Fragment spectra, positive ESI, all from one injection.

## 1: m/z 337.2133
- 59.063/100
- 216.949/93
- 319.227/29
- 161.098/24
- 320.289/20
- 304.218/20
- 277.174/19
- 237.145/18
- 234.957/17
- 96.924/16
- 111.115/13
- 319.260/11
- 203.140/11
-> Tentative composition C18H34KO3+. Another ion of the same compound would help confirm this. RT 1.0 min.

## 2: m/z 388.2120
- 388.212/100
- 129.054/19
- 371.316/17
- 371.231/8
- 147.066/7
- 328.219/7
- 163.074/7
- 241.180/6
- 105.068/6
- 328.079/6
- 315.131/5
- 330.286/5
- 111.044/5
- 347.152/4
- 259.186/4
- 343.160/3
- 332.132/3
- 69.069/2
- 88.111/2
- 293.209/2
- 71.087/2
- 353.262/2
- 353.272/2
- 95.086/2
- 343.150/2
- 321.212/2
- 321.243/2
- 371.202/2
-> By mass alone: 111.044 C6H7O2+, 95.086 C7H11+, 69.069 C5H9+. No confident formula. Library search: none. RT 1.0 min.

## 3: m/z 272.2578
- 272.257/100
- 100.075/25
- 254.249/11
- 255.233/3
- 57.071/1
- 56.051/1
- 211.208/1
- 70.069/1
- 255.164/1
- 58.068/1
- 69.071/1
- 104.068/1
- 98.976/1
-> Ion formula C16H34NO2+; adduct and structure open. This scan alone may not settle the call. RT 1.0 min.
Peak formulas, by exact mass: 100.075 C5H10NO+; 254.249 C16H32NO+; 255.233 C16H31O2+; 272.257 C16H34NO2+ precursor

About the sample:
Source: Homo sapiens
Treatment: oleic acid
Dose: 200 uM
Genotype: GCKR wild type overexpression
Strain: Huh7 Lok cell line
Medium: delipidated serum DMEM
Method: QTOF positive mode
Material: cells
Time: 24 h
Study: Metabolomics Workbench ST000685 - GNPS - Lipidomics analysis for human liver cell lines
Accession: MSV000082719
